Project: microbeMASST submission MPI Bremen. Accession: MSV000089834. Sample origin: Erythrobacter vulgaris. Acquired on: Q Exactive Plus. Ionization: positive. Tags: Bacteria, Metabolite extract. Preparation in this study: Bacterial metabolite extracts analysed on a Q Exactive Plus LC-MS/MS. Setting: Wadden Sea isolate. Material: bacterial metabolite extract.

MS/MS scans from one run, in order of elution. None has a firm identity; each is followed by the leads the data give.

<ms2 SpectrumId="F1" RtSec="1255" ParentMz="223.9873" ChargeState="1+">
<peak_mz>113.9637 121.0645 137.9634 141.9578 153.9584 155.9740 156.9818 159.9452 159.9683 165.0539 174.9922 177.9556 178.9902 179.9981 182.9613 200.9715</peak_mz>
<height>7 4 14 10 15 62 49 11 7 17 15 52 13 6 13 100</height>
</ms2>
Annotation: Reads as inorganic or metal-containing ion.

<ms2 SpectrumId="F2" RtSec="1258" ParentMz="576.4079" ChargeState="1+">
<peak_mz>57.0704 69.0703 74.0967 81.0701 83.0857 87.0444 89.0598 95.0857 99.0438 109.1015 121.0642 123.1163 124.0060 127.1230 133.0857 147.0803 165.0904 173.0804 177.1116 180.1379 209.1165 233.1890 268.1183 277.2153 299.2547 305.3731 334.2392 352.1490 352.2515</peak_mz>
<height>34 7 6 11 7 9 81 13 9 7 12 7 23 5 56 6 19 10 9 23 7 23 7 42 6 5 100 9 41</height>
<assignment>"C4H9+" "C5H9+" "" "C6H9+" "C6H11+" "C4H7O2+" "C4H9O2+" "C7H11+" "C5H7O2+" "C8H13+" "C8H9O+" "C9H15+" "" "" "C6H13O3+" "C10H11O+" "C10H13O2+" "C8H13O4+" "C8H17O4+" "C11H18NO+" "C12H17O3+" "C16H25O+" "C13H18NO5+" "C18H29O2+" "" "" "" "" ""</assignment>
</ms2>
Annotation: Ion formula C30H58NO9+; adduct and structure open. This scan alone may not settle the call.

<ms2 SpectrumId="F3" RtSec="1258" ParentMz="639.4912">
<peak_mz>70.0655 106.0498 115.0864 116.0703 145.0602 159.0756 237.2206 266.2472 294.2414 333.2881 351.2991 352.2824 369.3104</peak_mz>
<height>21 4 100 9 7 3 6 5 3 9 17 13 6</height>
<assignment>"C4H8N+" "" "C5H11N2O+" "C5H10NO2+" "C5H9N2O3+" "" "C16H29O+" "C17H32NO+" "" "C21H37N2O+" "C21H39N2O2+" "" "C21H41N2O3+"</assignment>
</ms2>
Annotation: Tentatively CC(C)CCCCCCCC=CCCC(=O)OC(CCCCCCCCCCC(C)C)CC(=O)NCC(=O)NC(CO)C(=O)O or a related isomer (C36H66N2O7, [M+H]+). Class: Carboxylic acids and derivatives.
Candidates for C36H66N2O7 [M+H]+, with the chance of each: CC(C)CCCCCCCC=CCCC(=O)OC(CCCCCCCCCCC(C)C)CC(=O)NCC(=O)NC(CO)C(=O)O: 0.35; CCCCCC=CCCCCCCCC(=O)OC(CCCCCCCC)CCCCCCC(=O)NCC(=O)NC(CO)C(=O)O: 0.05; other: 0.60

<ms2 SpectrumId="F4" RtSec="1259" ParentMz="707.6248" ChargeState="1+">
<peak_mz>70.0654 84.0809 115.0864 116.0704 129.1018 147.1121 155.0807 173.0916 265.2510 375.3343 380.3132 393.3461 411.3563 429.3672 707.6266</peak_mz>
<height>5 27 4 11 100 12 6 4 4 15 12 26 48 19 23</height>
<assignment>"C4H8N+" "C5H10N+" "" "C5H10NO2+" "C6H13N2O+" "C6H15N2O2+" "C7H11N2O2+" "C7H13N2O3+" "" "" "" "C24H45N2O2+" "C24H47N2O3+" "C24H49N2O4+" "precursor"</assignment>
</ms2>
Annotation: Tentative composition C43H83N2O5+.

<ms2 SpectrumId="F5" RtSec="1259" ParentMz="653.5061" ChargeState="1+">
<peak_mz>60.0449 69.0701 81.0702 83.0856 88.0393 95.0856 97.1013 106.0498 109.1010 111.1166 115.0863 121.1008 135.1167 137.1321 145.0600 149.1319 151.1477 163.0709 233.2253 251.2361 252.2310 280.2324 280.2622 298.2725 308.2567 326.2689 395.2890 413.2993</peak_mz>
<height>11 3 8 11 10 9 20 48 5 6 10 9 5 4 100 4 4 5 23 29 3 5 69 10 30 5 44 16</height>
<assignment>"C2H6NO+" "" "C6H9+" "C6H11+" "C3H6NO2+" "C7H11+" "C7H13+" "C3H8NO3+" "C8H13+" "C8H15+" "C5H11N2O+" "C9H13+" "C10H15+" "" "C5H9N2O3+" "C11H17+" "C11H19+" "C5H11N2O4+" "C17H29+" "C17H31O+" "" "" "C18H34NO+" "C18H36NO2+" "C19H34NO2+" "C19H36NO3+" "C22H39N2O4+" "C22H41N2O5+"</assignment>
</ms2>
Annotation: Tentatively CCCCCC=CCCCCCCCC(=O)OC(CCCCCCCC)CCCCCCCC(=O)NCC(=O)NC(CO)C(=O)O or a related isomer (C37H68N2O7, [M+H]+). Class: Carboxylic acids and derivatives.
Candidates for C37H68N2O7 [M+H]+, with the chance of each: CC(C)CCCCCCCC=CCCC(=O)OC(CCCCCCCCCCCC(C)C)CC(=O)NCC(=O)NC(CO)C(=O)O: 0.30; CCCCCC=CCCCCCCCC(=O)OC(CCCCCCCC)CCCCCCCC(=O)NCC(=O)NC(CO)C(=O)O: 0.08; other: 0.62

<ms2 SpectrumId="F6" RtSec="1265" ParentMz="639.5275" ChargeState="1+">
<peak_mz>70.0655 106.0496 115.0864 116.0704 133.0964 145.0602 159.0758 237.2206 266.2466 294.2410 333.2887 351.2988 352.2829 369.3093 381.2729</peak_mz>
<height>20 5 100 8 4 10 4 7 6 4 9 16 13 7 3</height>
<assignment>"C4H8N+" "C3H8NO3+" "C5H11N2O+" "C5H10NO2+" "C5H13N2O2+" "C5H9N2O3+" "" "C16H29O+" "C17H32NO+" "" "C21H37N2O+" "C21H39N2O2+" "C21H38NO3+" "C21H41N2O3+" ""</assignment>
</ms2>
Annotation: C37H71N2O6+; most likely C37H70N2O6 as [M+H]+. No structure assigned. Class: Carboxylic acids and derivatives.

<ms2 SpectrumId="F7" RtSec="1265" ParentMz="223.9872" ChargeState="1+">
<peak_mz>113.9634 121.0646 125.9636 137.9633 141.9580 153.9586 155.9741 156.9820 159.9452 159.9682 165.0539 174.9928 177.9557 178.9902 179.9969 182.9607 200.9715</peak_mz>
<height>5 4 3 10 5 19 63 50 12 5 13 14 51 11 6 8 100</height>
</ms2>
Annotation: Reads as inorganic or metal-containing ion.

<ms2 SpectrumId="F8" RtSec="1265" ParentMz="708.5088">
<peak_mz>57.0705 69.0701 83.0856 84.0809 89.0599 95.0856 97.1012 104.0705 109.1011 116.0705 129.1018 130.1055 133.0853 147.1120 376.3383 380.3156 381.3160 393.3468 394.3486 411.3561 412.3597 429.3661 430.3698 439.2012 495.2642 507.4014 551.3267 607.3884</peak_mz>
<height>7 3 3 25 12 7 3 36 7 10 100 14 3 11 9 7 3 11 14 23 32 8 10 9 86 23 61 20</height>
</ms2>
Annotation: By mass alone: 147.1120 C6H15N2O2+, 129.1018 C6H13N2O+, 116.0705 C5H10NO2+, 109.1011 C8H13+, 104.0705 C4H10NO2+, 95.0856 C7H11+, 89.0599 C4H9O2+, 84.0809 C5H10N+.
